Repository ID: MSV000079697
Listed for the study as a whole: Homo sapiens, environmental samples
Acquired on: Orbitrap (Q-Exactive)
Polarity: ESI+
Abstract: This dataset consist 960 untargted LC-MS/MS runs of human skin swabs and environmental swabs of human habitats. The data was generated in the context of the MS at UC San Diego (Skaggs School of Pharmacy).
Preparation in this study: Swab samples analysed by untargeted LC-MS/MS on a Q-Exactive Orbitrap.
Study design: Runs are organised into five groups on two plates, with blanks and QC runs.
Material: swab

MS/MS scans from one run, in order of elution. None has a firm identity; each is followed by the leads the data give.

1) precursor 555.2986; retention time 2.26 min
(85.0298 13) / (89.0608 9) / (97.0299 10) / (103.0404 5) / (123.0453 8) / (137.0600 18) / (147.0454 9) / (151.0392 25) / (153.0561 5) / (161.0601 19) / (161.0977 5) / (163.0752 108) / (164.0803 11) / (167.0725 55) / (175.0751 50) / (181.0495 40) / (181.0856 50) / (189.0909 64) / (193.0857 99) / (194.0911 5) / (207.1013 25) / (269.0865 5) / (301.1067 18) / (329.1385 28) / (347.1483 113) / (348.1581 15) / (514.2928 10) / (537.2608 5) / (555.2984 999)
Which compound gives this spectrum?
The ion is C23H48NaO13+. This ion alone may not settle the call.
Fragment ions: 137.0600 = C8H9O2+ | 151.0392 = C8H7O3+ | 161.0601 = C10H9O2+ | 163.0752 = C10H11O2+ | 175.0751 = C11H11O2+ | 181.0495 = C9H9O4+ | 181.0856 = C10H13O3+ | 189.0909 = C12H13O2+ | 193.0857 = C11H13O3+ | 207.1013 = C12H15O3+ | 269.0865 = C9H17O9+ | 555.2984 = C23H48NaO13+ precursor

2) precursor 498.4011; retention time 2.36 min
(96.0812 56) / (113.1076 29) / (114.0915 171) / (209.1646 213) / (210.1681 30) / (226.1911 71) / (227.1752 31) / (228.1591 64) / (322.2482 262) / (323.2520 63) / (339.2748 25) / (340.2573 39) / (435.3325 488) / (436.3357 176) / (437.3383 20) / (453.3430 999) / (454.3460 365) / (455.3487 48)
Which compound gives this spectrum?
Neutral losses: C2H7N to 453.3430. Fragments with one fitting formula: 114.0915 C6H12NO+, 96.0812 C6H10N+. Formula: undetermined. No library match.

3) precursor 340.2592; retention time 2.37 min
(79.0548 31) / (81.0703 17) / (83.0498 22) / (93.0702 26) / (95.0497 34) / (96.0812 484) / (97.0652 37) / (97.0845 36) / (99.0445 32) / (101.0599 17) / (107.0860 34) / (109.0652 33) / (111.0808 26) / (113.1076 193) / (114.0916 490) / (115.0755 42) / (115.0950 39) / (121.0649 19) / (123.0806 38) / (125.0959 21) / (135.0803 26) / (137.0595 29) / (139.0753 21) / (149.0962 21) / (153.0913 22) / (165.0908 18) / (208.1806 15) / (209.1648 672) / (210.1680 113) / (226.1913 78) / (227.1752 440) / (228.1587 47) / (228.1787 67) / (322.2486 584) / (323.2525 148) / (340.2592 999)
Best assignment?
[M+H]+ of C18H33N3O3; best candidate, uncertain: O=C1CCCCCNC(=O)CCCCCNC(=O)CCCCCN1.
Fragment ions: 79.0548 = C6H7+ | 95.0497 = C6H7O+ | 96.0812 = C6H10N+ | 97.0652 = C6H9O+ | 99.0445 = C5H7O2+ | 107.0860 = C8H11+ | 109.0652 = C7H9O+ | 113.1076 = C6H13N2+ | 114.0916 = C6H12NO+ | 115.0755 = C6H11O2+ | 123.0806 = C8H11O+ | 137.0595 = C8H9O2+ | 209.1648 = C12H21N2O+ | 226.1913 = C12H24N3O+ | 227.1752 = C12H23N2O2+ | 228.1587 = C12H22NO3+ | 322.2486 = C18H32N3O2+ loss of H2O | 340.2592 = C18H34N3O3+ precursor
Possible structures for C18H33N3O3 [M+H]+ (probability): O=C1CCCCCNC(=O)CCCCCNC(=O)CCCCCN1, p=70% | not listed, p=30%

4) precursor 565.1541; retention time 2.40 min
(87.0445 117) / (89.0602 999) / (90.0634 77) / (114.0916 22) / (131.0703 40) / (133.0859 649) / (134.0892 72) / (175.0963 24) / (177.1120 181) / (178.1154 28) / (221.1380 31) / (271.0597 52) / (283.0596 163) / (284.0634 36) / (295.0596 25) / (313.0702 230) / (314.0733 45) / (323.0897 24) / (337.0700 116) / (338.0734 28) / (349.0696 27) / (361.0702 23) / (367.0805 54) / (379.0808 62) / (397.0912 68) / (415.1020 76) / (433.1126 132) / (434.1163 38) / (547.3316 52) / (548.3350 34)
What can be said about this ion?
Tentatively O=c1cc(-c2ccc(O)cc2)oc2cc(O)c(C3OC(CO)C(O)C(O)C3OC3COC(O)C(O)C3O)c(O)c12 or a related isomer (C26H28O14, [M+H]+).
Fragment ions: 87.0445 = C4H7O2+ | 89.0602 = C4H9O2+ | 131.0703 = C6H11O3+ | 133.0859 = C6H13O3+ | 177.1120 = C8H17O4+ | 271.0597 = C15H11O5+ | 283.0596 = C16H11O5+ | 313.0702 = C17H13O6+ | 337.0700 = C19H13O6+ | 367.0805 = C20H15O7+ | 397.0912 = C21H17O8+ | 415.1020 = C21H19O9+ | 433.1126 = C21H21O10+

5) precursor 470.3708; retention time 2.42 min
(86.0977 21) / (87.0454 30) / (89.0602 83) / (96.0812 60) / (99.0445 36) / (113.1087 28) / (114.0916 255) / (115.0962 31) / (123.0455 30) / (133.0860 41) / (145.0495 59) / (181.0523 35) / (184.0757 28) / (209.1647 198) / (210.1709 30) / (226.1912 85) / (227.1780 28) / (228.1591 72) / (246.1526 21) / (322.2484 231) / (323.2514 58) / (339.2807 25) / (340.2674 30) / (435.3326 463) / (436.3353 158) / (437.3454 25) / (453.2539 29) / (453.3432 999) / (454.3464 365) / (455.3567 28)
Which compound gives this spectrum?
[M+NH4]+ of C24H44N4O4; best candidate, uncertain: O=C1CCCCCNC(=O)CCCCCNC(=O)CCCCCNC(=O)CCCCCN1.
Fragment ions: 96.0812 = C6H10N+ | 114.0916 = C6H12NO+ | 145.0495 = C6H9O4+ | 209.1647 = C12H21N2O+ | 226.1912 = C12H24N3O+ | 228.1591 = C12H22NO3+ | 322.2484 = C18H32N3O2+ | 435.3326 = C24H43N4O3+ loss of H2O + NH3 | 453.3432 = C24H45N4O4+ loss of NH3
Possible structures for C24H44N4O4 [M+NH4]+ (probability): O=C1CCCCCNC(=O)CCCCCNC(=O)CCCCCNC(=O)CCCCCN1, p=59% | not listed, p=41%

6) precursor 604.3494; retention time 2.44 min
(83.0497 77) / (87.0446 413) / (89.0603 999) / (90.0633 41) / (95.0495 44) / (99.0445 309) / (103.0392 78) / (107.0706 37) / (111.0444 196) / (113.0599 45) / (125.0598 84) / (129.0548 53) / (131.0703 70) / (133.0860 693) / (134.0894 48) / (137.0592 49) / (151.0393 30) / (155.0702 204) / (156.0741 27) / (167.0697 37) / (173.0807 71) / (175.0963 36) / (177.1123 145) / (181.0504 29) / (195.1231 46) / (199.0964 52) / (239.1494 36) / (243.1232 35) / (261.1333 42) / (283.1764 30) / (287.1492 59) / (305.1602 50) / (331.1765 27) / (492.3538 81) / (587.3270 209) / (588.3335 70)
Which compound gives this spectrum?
Fragments with one fitting formula: 155.0702 C8H11O3+, 133.0860 C6H13O3+, 131.0703 C6H11O3+, 129.0548 C6H9O3+, 125.0598 C7H9O2+, 111.0444 C6H7O2+, 103.0392 C4H7O3+, 99.0445 C5H7O2+, 89.0603 C4H9O2+, 87.0446 C4H7O2+, 83.0497 C5H7O+. Possible markers: 133.0860 (polyethylene glycol unit), 89.0603 (polyethylene glycol unit). Formula candidates: C33H50NO9+ (87% of fragment height). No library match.

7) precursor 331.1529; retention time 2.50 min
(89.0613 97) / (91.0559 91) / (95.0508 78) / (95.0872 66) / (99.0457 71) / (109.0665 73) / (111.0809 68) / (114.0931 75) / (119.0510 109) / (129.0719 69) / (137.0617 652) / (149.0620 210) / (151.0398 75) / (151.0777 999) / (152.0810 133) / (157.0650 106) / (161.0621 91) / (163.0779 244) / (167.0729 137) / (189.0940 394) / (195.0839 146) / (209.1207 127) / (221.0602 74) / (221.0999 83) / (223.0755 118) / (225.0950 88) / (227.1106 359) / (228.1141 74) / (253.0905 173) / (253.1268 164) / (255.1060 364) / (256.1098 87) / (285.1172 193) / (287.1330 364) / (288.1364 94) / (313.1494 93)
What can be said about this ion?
The ion is C19H23O5+. This scan alone may not settle the call. Some main peaks are unassigned, so the spectrum may be mixed.

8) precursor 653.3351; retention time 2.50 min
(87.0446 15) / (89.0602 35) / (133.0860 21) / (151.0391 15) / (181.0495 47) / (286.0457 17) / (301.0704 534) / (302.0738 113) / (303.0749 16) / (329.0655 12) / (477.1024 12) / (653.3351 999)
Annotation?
Likely formula C28H54O15 ([M+Na]+, ion C28H54NaO15+). This ion alone may not settle the call.
Fragment ions: 89.0602 = C4H9O2+ | 181.0495 = C9H9O4+ | 301.0704 = C16H13O6+ | 653.3351 = C28H54NaO15+ precursor

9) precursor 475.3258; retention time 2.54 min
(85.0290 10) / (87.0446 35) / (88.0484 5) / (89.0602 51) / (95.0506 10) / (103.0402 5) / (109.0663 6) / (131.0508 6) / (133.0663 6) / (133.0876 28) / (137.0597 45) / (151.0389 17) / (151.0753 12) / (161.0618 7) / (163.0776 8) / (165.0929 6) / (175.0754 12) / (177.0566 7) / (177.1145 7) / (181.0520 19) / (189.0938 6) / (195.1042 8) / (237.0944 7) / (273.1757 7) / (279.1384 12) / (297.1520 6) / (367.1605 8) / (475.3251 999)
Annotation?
Ion formula probably C24H44N4NaO4+. This ion alone may not settle the call.
Fragment ions: 85.0290 = C4H5O2+ | 87.0446 = C4H7O2+ | 137.0597 = C8H9O2+ | 151.0389 = C8H7O3+ | 151.0753 = C9H11O2+ | 175.0754 = C11H11O2+ | 177.0566 = C13H7N+• | 181.0520 = C12H7NO+• | 195.1042 = C14H13N+• | 475.3251 = C24H44N4NaO4+ precursor

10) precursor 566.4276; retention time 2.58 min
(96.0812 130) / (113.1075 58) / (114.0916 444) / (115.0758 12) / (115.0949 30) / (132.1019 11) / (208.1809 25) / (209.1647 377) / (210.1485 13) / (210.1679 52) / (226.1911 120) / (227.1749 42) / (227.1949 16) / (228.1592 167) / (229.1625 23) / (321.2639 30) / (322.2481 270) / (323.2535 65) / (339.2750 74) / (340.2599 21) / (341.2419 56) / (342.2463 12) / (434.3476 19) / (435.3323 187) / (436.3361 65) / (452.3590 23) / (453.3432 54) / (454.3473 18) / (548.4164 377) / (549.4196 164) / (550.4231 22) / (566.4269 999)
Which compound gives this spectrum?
[M+H]+ of C30H55N5O5; best candidate, uncertain: O=C1CCCCCNC(=O)CCCCCNC(=O)CCCCCNC(=O)CCCCCNC(=O)CCCCCN1.
Fragment ions: 96.0812 = C6H10N+ | 113.1075 = C6H13N2+ | 114.0916 = C6H12NO+ | 208.1809 = C12H22N3+ | 209.1647 = C12H21N2O+ | 226.1911 = C12H24N3O+ | 227.1749 = C12H23N2O2+ | 228.1592 = C12H22NO3+ | 322.2481 = C18H32N3O2+ | 339.2750 = C18H35N4O2+ | 340.2599 = C18H34N3O3+ | 341.2419 = C16H31N5O3+• | 434.3476 = C24H44N5O2+ | 435.3323 = C24H43N4O3+ | 452.3590 = C24H46N5O3+ | 453.3432 = C24H45N4O4+ | 548.4164 = C30H54N5O4+ loss of H2O | 566.4269 = C30H56N5O5+ precursor
Possible structures for C30H55N5O5 [M+H]+ (probability): O=C1CCCCCNC(=O)CCCCCNC(=O)CCCCCNC(=O)CCCCCNC(=O)CCCCCN1, p=58% | not listed, p=42%

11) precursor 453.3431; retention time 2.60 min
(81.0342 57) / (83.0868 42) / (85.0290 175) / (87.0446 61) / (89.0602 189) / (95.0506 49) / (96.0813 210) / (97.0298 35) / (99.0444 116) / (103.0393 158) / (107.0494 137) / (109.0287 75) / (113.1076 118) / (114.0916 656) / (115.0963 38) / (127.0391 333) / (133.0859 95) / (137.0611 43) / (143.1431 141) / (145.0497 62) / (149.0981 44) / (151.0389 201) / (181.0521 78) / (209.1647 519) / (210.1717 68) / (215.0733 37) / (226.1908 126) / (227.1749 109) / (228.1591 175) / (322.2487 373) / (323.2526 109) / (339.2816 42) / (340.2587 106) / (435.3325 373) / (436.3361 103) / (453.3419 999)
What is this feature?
Ion formula probably C24H45N4O4+. This scan alone may not settle the call.
Fragment ions: 81.0342 = C5H5O+ | 85.0290 = C4H5O2+ | 87.0446 = C4H7O2+ | 96.0813 = C6H10N+ | 99.0444 = C5H7O2+ | 103.0393 = C4H7O3+ | 107.0494 = C7H7O+ | 109.0287 = C6H5O2+ | 113.1076 = C6H13N2+ | 114.0916 = C6H12NO+ | 127.0391 = C6H7O3+ | 143.1431 = C9H19O+ | 145.0497 = C6H9O4+ | 151.0389 = C8H7O3+ | 181.0521 = C12H7NO+• | 209.1647 = C12H21N2O+ | 226.1908 = C12H24N3O+ | 227.1749 = C12H23N2O2+ | 228.1591 = C12H22NO3+ | 322.2487 = C18H32N3O2+ | 340.2587 = C18H34N3O3+ | 435.3325 = C24H43N4O3+ loss of H2O | 453.3419 = C24H45N4O4+ precursor

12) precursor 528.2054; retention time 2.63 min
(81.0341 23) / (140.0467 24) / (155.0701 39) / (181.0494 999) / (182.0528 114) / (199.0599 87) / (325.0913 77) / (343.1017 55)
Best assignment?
Ion formula probably C24H34NO12+. This ion alone may not settle the call.
Fragment ions: 181.0494 = C9H9O4+ | 199.0599 = C9H11O5+ | 325.0913 = C15H17O8+ | 343.1017 = C15H19O9+

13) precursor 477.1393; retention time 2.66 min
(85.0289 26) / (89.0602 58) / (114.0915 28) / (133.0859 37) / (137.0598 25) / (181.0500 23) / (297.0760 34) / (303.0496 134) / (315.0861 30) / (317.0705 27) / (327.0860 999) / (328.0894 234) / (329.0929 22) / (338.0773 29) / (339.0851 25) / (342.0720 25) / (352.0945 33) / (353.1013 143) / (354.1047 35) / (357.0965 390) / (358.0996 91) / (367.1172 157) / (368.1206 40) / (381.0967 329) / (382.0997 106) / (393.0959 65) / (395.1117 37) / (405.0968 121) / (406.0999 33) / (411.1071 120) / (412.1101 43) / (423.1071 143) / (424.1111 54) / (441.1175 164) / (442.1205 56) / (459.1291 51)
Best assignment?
[M+H]+ of C23H24O11; probably COc1cc(-c2cc(=O)c3c(O)c(C4OC(CO)C(O)C(O)C4O)c(OC)cc3o2)ccc1O or a near isomer.
Fragment ions: 89.0602 = C4H9O2+ | 303.0496 = C15H11O7+ | 327.0860 = C18H15O6+ | 353.1013 = C20H17O6+ | 357.0965 = C19H17O7+ | 367.1172 = C21H19O6+ | 381.0967 = C21H17O7+ loss of C2H8O4 | 393.0959 = C22H17O7+ loss of CH8O4 | 405.0968 = C23H17O7+ loss of H8O4 | 411.1071 = C22H19O8+ loss of CH6O3 | 423.1071 = C23H19O8+ loss of 3 H2O | 441.1175 = C23H21O9+ loss of 2 H2O | 459.1291 = C23H23O10+ loss of H2O

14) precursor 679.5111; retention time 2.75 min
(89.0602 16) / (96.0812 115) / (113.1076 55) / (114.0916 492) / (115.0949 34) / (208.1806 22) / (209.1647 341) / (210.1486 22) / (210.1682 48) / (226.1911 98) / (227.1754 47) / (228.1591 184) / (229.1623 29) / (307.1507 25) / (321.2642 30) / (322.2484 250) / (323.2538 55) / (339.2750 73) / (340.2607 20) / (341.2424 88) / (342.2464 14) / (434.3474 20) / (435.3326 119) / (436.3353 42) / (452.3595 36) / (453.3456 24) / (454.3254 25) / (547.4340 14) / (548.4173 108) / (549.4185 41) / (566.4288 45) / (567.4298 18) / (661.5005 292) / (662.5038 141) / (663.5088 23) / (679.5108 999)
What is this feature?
Ion formula probably C36H67N6O6+. This scan alone may not settle the call.
Fragment ions: 96.0812 = C6H10N+ | 113.1076 = C6H13N2+ | 114.0916 = C6H12NO+ | 208.1806 = C12H22N3+ | 209.1647 = C12H21N2O+ | 210.1486 = C12H20NO2+ | 226.1911 = C12H24N3O+ | 227.1754 = C12H23N2O2+ | 228.1591 = C12H22NO3+ | 307.1507 = C13H19N6O3+ | 322.2484 = C18H32N3O2+ | 339.2750 = C18H35N4O2+ | 340.2607 = C18H34N3O3+ | 435.3326 = C24H43N4O3+ | 452.3595 = C24H46N5O3+ | 548.4173 = C30H54N5O4+ | 566.4288 = C30H56N5O5+ | 661.5005 = C36H65N6O5+ loss of H2O | 679.5108 = C36H67N6O6+ precursor

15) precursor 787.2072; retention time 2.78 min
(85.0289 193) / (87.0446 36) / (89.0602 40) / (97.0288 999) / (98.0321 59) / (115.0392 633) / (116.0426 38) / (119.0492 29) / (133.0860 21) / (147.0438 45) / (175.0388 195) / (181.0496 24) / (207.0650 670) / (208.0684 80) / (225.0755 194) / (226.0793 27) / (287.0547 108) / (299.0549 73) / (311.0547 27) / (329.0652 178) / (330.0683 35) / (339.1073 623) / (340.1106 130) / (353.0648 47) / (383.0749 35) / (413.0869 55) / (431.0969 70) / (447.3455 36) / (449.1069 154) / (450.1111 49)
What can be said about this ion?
Ion formula probably C37H39O19+.
Fragment ions: 85.0289 = C4H5O2+ | 89.0602 = C4H9O2+ | 97.0288 = C5H5O2+ | 115.0392 = C5H7O3+ | 147.0438 = C9H7O2+ | 175.0388 = C10H7O3+ | 207.0650 = C11H11O4+ | 225.0755 = C11H13O5+ | 287.0547 = C15H11O6+ | 299.0549 = C16H11O6+ | 329.0652 = C17H13O7+ | 339.1073 = C16H19O8+ | 353.0648 = C19H13O7+ | 413.0869 = C21H17O9+ | 431.0969 = C21H19O10+ | 449.1069 = C21H21O11+

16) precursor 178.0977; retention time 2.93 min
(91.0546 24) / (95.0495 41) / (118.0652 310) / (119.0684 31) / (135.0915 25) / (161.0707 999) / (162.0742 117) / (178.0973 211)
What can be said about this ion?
[M+H]+ of C9H11N3O; best candidate, uncertain: [(E)-1-phenylethylideneamino]urea, CC(=NNC(N)=O)c1ccccc1. Likely class: Benzene and substituted derivatives.
Fragment ions: 95.0495 = C6H7O+ loss of C3H5N3 | 118.0652 = C8H8N+ loss of CH4N2O | 161.0707 = C9H9N2O+ loss of NH3 | 178.0973 = C9H12N3O+ precursor
Possible structures for C9H11N3O [M+H]+ (probability): [(E)-1-phenylethylideneamino]urea, CC(=NNC(N)=O)c1ccccc1, p=57% | not listed, p=43%
